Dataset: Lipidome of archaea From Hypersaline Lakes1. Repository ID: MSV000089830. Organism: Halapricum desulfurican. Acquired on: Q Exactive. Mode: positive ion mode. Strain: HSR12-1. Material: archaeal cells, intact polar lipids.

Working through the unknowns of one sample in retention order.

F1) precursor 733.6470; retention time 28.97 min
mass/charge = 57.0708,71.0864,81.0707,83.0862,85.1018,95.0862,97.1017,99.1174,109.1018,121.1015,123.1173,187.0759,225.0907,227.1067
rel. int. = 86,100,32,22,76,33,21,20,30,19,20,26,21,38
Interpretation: Likely formula C43H89O6P ([M+H]+, ion C43H90O6P+).
Peaks: 57.0708 = C4H9+ | 71.0864 = C5H11+ | 81.0707 = C6H9+ | 83.0862 = C6H11+ | 85.1018 = C6H13+ | 95.0862 = C7H11+ | 97.1017 = C7H13+ | 99.1174 = C7H15+ | 109.1018 = C8H13+ | 121.1015 = C9H13+ | 123.1173 = C9H15+
Structure candidates for C43H89O6P [M+H]+, most likely first: 2,3-bis-O-phytanyl-glycerol 1-phosphate, CC(C)CCCC(C)CCCC(C)CCCC(C)CCOCC(COP(=O)(O)O)OCCC(C)CCCC(C)CCCC(C)CCCC(C)C, p=30% | something else, p=70%

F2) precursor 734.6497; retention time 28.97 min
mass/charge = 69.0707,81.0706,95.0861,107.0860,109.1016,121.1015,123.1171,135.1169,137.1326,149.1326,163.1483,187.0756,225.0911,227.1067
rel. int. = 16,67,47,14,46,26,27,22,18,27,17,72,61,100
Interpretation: Likely formula C43H89O6P ([M+H]+, ion C43H90O6P+). The selected precursor is its M+1 isotope peak.

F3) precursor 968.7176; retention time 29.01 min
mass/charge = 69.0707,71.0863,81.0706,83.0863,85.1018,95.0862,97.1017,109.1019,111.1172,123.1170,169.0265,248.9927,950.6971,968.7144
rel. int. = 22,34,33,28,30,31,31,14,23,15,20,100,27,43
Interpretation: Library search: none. Formula: undetermined. Small ions: 123.1170 C9H15+, 111.1172 C8H15+, 109.1019 C8H13+, 97.1017 C7H13+, 95.0862 C7H11+, 85.1018 C6H13+, 83.0863 C6H11+, 81.0706 C6H9+, 71.0863 C5H11+, 69.0707 C5H9+.

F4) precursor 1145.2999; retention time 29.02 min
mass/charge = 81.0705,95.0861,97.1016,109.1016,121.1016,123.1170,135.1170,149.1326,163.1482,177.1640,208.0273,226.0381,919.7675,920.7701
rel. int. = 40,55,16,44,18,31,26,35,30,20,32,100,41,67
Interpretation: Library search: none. Formula: undetermined. Small ions: 135.1170 C10H15+, 123.1170 C9H15+, 121.1016 C9H13+, 109.1016 C8H13+, 97.1016 C7H13+, 95.0861 C7H11+, 81.0705 C6H9+.

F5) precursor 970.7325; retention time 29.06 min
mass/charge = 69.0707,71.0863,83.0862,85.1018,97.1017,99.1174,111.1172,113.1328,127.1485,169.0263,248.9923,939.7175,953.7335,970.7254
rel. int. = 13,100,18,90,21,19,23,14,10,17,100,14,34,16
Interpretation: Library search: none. Formula: undetermined. Small ions: 127.1485 C9H19+, 113.1328 C8H17+, 111.1172 C8H15+, 99.1174 C7H15+, 97.1017 C7H13+, 85.1018 C6H13+, 83.0862 C6H11+, 71.0863 C5H11+.

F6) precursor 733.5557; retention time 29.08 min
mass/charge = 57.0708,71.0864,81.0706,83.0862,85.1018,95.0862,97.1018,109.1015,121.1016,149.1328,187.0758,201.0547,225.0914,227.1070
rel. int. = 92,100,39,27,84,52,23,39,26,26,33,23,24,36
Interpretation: Best ion formula, uncertain: C51H73O3+. Another ion of the same compound would help confirm this.
Peaks: 57.0708 = C4H9+ | 71.0864 = C5H11+ | 81.0706 = C6H9+ | 83.0862 = C6H11+ | 85.1018 = C6H13+ | 95.0862 = C7H11+ | 97.1018 = C7H13+ | 109.1015 = C8H13+ | 121.1016 = C9H13+ | 149.1328 = C11H17+ | 187.0758 = C12H11O2+ | 201.0547 = C12H9O3+ | 225.0914 = C15H13O2+ | 227.1070 = C15H15O2+

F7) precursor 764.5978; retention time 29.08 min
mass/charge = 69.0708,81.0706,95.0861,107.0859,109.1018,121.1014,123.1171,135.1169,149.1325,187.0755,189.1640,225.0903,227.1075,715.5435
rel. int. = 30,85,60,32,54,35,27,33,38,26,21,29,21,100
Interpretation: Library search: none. Formula: undetermined. Small ions: 123.1171 C9H15+, 121.1014 C9H13+, 109.1018 C8H13+, 107.0859 C8H11+, 95.0861 C7H11+, 81.0706 C6H9+.

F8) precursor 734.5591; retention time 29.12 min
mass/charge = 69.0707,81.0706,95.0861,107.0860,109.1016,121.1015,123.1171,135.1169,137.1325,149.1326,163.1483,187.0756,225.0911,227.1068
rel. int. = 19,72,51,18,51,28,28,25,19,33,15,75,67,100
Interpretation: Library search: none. Formula: undetermined. Small ions: 123.1171 C9H15+, 121.1015 C9H13+, 109.1016 C8H13+, 107.0860 C8H11+, 95.0861 C7H11+, 81.0706 C6H9+.

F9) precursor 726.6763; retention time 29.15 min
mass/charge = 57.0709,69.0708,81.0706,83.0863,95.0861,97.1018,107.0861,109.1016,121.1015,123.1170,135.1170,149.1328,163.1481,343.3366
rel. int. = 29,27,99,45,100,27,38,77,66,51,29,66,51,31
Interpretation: Likely formula C48H84O3 ([M+NH4]+, ion C48H88NO3+).
Peaks: 57.0709 = C4H9+ | 69.0708 = C5H9+ | 81.0706 = C6H9+ | 83.0863 = C6H11+ | 95.0861 = C7H11+ | 97.1018 = C7H13+ | 107.0861 = C8H11+ | 109.1016 = C8H13+ | 121.1015 = C9H13+ | 123.1170 = C9H15+ | 135.1170 = C10H15+ | 149.1328 = C11H17+ | 163.1481 = C12H19+ | 343.3366 = C25H43+

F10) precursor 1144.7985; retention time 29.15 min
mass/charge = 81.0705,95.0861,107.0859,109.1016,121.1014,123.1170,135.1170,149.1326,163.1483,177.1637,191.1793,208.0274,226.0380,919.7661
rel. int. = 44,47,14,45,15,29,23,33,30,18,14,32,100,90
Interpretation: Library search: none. Formula: undetermined. Small ions: 135.1170 C10H15+, 123.1170 C9H15+, 121.1014 C9H13+, 109.1016 C8H13+, 107.0859 C8H11+, 95.0861 C7H11+, 81.0705 C6H9+.

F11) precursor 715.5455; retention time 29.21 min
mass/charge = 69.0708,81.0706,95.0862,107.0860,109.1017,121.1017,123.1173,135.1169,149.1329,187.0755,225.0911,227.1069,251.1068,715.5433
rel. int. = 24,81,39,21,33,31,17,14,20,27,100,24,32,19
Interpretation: Best ion formula, uncertain: C51H71O2+.
Peaks: 69.0708 = C5H9+ | 81.0706 = C6H9+ | 95.0862 = C7H11+ | 107.0860 = C8H11+ | 109.1017 = C8H13+ | 121.1017 = C9H13+ | 123.1173 = C9H15+ | 135.1169 = C10H15+ | 149.1329 = C11H17+ | 187.0755 = C12H11O2+ | 227.1069 = C15H15O2+ | 715.5433 = C51H71O2+ precursor

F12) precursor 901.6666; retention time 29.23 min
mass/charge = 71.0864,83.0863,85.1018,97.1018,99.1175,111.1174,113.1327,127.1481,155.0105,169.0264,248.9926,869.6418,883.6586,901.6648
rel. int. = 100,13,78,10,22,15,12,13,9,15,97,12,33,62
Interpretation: [M+H]+ of C47H98O11P2; a weak lead is PGP-Me, COP(=O)(O)OCC(O)COP(=O)(O)OCC(COCCC(C)CCCC(C)CCCC(C)CCCC(C)C)OCCC(C)CCCC(C)CCCC(C)CCCC(C)C or something close to it.
Peaks: 71.0864 = C5H11+ | 83.0863 = C6H11+ | 85.1018 = C6H13+ | 97.1018 = C7H13+ | 99.1175 = C7H15+ | 111.1174 = C8H15+ | 113.1327 = C8H17+ | 127.1481 = C9H19+ | 155.0105 = C3H8O5P+ | 169.0264 = C4H10O5P+ | 869.6418 = C46H95O10P2+ (loss of CH4O) | 883.6586 = C47H97O10P2+ (loss of H2O) | 901.6648 = C47H99O11P2+ precursor
Structure candidates for C47H98O11P2 [M+H]+, most likely first: PGP-Me, COP(=O)(O)OCC(O)COP(=O)(O)OCC(COCCC(C)CCCC(C)CCCC(C)CCCC(C)C)OCCC(C)CCCC(C)CCCC(C)CCCC(C)C, p=54% | something else, p=46%

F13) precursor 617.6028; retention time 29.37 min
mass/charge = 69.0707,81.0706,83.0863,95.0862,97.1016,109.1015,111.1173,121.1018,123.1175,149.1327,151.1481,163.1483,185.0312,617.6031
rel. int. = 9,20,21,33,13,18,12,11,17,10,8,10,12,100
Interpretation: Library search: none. Formula candidates: C45H77+, score 0.76. If C45H77+: main product ions: 163.1483 C12H19+, 151.1481 C11H19+, 149.1327 C11H17+, 123.1175 C9H15+, 121.1018 C9H13+, 111.1173 C8H15+, 109.1015 C8H13+, 97.1016 C7H13+, 95.0862 C7H11+, 83.0863 C6H11+, 81.0706 C6H9+, 69.0707 C5H9+.

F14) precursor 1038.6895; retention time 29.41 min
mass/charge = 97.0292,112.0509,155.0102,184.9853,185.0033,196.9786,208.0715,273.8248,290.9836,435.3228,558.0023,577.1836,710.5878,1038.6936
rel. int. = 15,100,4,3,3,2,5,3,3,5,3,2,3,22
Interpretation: [M+H]+ of C52H101N3O13P2; a weak lead is CDP-2,3-bis-O-(phytanyl)-glycerol, CC(C)CCCC(C)CCCC(C)CCCC(C)CCOCC(COP(=O)(O)OP(=O)(O)OCC1OC(n2ccc(N)nc2=O)C(O)C1O)OCCC(C)CCCC(C)CCCC(C)CCCC(C)C or something close to it.
Peaks: 97.0292 = C5H5O2+ | 112.0509 = C4H6N3O+ | 435.3228 = C25H43N2O4+ | 1038.6936 = C52H102N3O13P2+ precursor
Structure candidates for C52H101N3O13P2 [M+H]+, most likely first: CDP-2,3-bis-O-(phytanyl)-glycerol, CC(C)CCCC(C)CCCC(C)CCCC(C)CCOCC(COP(=O)(O)OP(=O)(O)OCC1OC(n2ccc(N)nc2=O)C(O)C1O)OCCC(C)CCCC(C)CCCC(C)CCCC(C)C, p=35% | something else, p=65%

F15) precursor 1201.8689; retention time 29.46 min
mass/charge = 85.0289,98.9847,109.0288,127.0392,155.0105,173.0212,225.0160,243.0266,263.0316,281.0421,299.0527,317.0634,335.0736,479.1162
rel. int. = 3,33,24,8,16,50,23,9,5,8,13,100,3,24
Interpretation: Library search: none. Formula: undetermined. Small ions: 127.0392 C6H7O3+, 109.0288 C6H5O2+.

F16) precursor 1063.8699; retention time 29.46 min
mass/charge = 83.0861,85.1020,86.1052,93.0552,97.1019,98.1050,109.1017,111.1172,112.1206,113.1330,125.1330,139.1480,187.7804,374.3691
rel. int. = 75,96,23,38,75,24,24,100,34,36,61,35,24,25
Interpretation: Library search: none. Formula: undetermined. Small ions: 125.1330 C9H17+, 113.1330 C8H17+, 111.1172 C8H15+, 109.1017 C8H13+, 97.1019 C7H13+, 93.0552 C3H9O3+, 85.1020 C6H13+, 83.0861 C6H11+.

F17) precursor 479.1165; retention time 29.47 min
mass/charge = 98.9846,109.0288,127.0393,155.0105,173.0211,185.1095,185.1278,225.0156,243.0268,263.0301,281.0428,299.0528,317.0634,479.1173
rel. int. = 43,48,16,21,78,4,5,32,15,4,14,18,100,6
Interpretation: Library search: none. Formula: undetermined. Neutral losses: C6H10O5 to 317.0634, C6H12O6 to 299.0528, C12H20O10 to 155.0105. Small ions: 127.0393 C6H7O3+, 109.0288 C6H5O2+.

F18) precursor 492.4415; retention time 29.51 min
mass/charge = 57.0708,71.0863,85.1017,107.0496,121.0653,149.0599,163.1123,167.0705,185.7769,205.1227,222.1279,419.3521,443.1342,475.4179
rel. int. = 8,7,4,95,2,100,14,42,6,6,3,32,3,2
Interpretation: [M+NH4]+ of C31H54O3; a weak lead is octadecyl 3-(3-tert-butyl-4-hydroxyphenyl)propanoate, CCCCCCCCCCCCCCCCCCOC(=O)CCc1ccc(O)c(C(C)(C)C)c1 or something close to it. Class: Fatty Acyls.
Peaks: 57.0708 = C4H9+ | 71.0863 = C5H11+ | 107.0496 = C7H7O+ | 149.0599 = C9H9O2+ | 163.1123 = C11H15O+ | 167.0705 = C9H11O3+ | 205.1227 = C13H17O2+
Structure candidates for C31H54O3 [M+NH4]+, most likely first: octadecyl 3-(3-tert-butyl-4-hydroxyphenyl)propanoate, CCCCCCCCCCCCCCCCCCOC(=O)CCc1ccc(O)c(C(C)(C)C)c1, p=41% | tetradecyl 3-(3,5-ditert-butyl-4-hydroxyphenyl)propanoate, CCCCCCCCCCCCCCOC(=O)CCc1cc(C(C)(C)C)c(O)c(C(C)(C)C)c1, p=4% | something else, p=55%

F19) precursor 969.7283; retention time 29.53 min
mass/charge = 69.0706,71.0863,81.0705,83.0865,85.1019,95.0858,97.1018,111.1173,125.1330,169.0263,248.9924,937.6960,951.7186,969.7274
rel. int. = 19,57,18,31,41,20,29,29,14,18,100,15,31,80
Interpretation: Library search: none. Formula: undetermined. Small ions: 125.1330 C9H17+, 111.1173 C8H15+, 97.1018 C7H13+, 95.0858 C7H11+, 85.1019 C6H13+, 81.0705 C6H9+, 71.0863 C5H11+, 69.0706 C5H9+.

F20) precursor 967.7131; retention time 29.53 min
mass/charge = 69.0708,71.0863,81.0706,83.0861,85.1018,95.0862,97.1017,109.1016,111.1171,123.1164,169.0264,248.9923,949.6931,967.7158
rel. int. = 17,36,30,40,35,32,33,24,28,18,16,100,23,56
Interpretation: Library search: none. Formula: undetermined. Small ions: 111.1171 C8H15+, 109.1016 C8H13+, 97.1017 C7H13+, 95.0862 C7H11+, 85.1018 C6H13+, 83.0861 C6H11+, 81.0706 C6H9+, 71.0863 C5H11+.

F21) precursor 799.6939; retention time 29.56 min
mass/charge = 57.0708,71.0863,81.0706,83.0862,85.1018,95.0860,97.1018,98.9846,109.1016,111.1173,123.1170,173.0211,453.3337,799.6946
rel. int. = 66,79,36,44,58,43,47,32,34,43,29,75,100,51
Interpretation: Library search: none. Formula: undetermined. Small ions: 123.1170 C9H15+, 111.1173 C8H15+, 109.1016 C8H13+, 97.1018 C7H13+, 95.0860 C7H11+, 85.1018 C6H13+, 83.0862 C6H11+, 81.0706 C6H9+, 71.0863 C5H11+.

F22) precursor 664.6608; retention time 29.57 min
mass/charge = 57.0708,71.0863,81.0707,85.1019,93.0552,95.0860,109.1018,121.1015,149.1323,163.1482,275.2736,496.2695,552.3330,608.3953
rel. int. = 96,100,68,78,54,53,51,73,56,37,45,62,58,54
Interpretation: Best ion formula, uncertain: C43H86NO3+.
Peaks: 57.0708 = C4H9+ | 71.0863 = C5H11+ | 81.0707 = C6H9+ | 85.1019 = C6H13+ | 93.0552 = C3H9O3+ | 95.0860 = C7H11+ | 109.1018 = C8H13+ | 121.1015 = C9H13+ | 149.1323 = C11H17+ | 163.1482 = C12H19+

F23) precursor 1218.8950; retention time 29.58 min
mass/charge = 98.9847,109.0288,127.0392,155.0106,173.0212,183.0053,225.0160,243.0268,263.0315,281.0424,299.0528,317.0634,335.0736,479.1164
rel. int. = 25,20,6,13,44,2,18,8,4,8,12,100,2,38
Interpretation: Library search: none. Formula: undetermined. Small ions: 127.0392 C6H7O3+, 109.0288 C6H5O2+.

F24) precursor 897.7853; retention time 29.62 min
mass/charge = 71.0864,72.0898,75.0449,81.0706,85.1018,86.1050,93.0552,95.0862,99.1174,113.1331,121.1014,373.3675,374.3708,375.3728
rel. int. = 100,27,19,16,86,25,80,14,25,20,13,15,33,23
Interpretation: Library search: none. Formula: undetermined. Small ions: 121.1014 C9H13+, 113.1331 C8H17+, 99.1174 C7H15+, 95.0862 C7H11+, 93.0552 C3H9O3+, 85.1018 C6H13+, 81.0706 C6H9+, 71.0864 C5H11+.

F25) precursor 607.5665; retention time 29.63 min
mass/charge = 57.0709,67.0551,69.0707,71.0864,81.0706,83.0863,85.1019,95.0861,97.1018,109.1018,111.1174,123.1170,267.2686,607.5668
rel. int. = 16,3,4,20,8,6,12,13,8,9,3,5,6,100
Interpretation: Likely formula C39H76O5 ([M+H-H2O]+, ion C39H75O4+). Class: Glycerolipids.
Peaks: 57.0709 = C4H9+ | 67.0551 = C5H7+ | 69.0707 = C5H9+ | 71.0864 = C5H11+ | 81.0706 = C6H9+ | 83.0863 = C6H11+ | 85.1019 = C6H13+ | 95.0861 = C7H11+ | 97.1018 = C7H13+ | 109.1018 = C8H13+ | 111.1174 = C8H15+ | 123.1170 = C9H15+ | 267.2686 = C18H35O+ | 607.5668 = C39H75O4+ precursor

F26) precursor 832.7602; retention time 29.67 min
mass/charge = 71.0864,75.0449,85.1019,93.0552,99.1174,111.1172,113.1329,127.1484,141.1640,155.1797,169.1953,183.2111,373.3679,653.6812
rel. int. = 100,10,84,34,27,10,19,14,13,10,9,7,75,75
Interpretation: [M+NH4]+ of C49H98O8; a weak lead is CC(C)CCCC(C)CCCC(C)CCCC(C)CCOCC(COC1OC(CO)C(O)C(O)C1O)OCCC(C)CCCC(C)CCCC(C)CCCC(C)C or something close to it.
Peaks: 71.0864 = C5H11+ | 75.0449 = C3H7O2+ | 85.1019 = C6H13+ | 93.0552 = C3H9O3+ | 99.1174 = C7H15+ | 111.1172 = C8H15+ | 113.1329 = C8H17+ | 127.1484 = C9H19+ | 141.1640 = C10H21+ | 155.1797 = C11H23+ | 169.1953 = C12H25+ | 183.2111 = C13H27+
Structure candidates for C49H98O8 [M+NH4]+, most likely first: CC(C)CCCC(C)CCCC(C)CCCC(C)CCOCC(COC1OC(CO)C(O)C(O)C1O)OCCC(C)CCCC(C)CCCC(C)CCCC(C)C, p=35% | CC(C)CCCC(C)CCCC(C)CCCC(C)CCOCC(COC1OC(C(O)CO)C(O)C1O)OCCC(C)CCCC(C)CCCC(C)CCCC(C)C, p=19% | CC(C)CCCC(C)CCCC(C)CCCC(C)CCOCC(COCCC(C)CCCC(C)CCCC(C)CCCC(C)C)OC1OC(CO)C(O)C(O)C1O, p=9% | something else, p=37%

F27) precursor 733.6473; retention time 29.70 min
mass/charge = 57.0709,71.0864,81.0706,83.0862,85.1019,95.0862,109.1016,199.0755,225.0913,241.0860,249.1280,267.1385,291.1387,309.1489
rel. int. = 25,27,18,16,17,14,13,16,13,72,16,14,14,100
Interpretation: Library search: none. Formula: undetermined. Small ions: 109.1016 C8H13+, 95.0862 C7H11+, 85.1019 C6H13+, 83.0862 C6H11+, 81.0706 C6H9+, 71.0864 C5H11+.

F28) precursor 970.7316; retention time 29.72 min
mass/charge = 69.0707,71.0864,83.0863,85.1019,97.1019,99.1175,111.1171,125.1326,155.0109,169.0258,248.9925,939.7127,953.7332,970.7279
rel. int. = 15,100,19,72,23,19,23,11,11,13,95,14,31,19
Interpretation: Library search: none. Formula: undetermined. Small ions: 125.1326 C9H17+, 111.1171 C8H15+, 99.1175 C7H15+, 97.1019 C7H13+, 85.1019 C6H13+, 83.0863 C6H11+.

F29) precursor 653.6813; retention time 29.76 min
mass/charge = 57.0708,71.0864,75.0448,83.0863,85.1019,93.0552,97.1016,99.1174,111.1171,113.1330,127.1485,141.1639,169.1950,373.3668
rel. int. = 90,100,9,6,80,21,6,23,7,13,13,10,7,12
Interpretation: [M+H]+ of C43H88O3; a weak lead is Archaeol, CC(C)CCCC(C)CCCC(C)CCCC(C)CCOCC(CO)OCCC(C)CCCC(C)CCCC(C)CCCC(C)C or something close to it. Class: Prenol lipids.
Peaks: 57.0708 = C4H9+ | 71.0864 = C5H11+ | 75.0448 = C3H7O2+ | 83.0863 = C6H11+ | 85.1019 = C6H13+ | 93.0552 = C3H9O3+ | 97.1016 = C7H13+ | 99.1174 = C7H15+ | 111.1171 = C8H15+ | 113.1330 = C8H17+ | 127.1485 = C9H19+ | 141.1639 = C10H21+ | 169.1950 = C12H25+
Structure candidates for C43H88O3 [M+H]+, most likely first: Archaeol, CC(C)CCCC(C)CCCC(C)CCCC(C)CCOCC(CO)OCCC(C)CCCC(C)CCCC(C)CCCC(C)C, p=33% | 1,3-bis(3,7,11,15-tetramethylhexadecoxy)propan-2-ol, CC(C)CCCC(C)CCCC(C)CCCC(C)CCOCC(O)COCCC(C)CCCC(C)CCCC(C)CCCC(C)C, p=7% | something else, p=60%
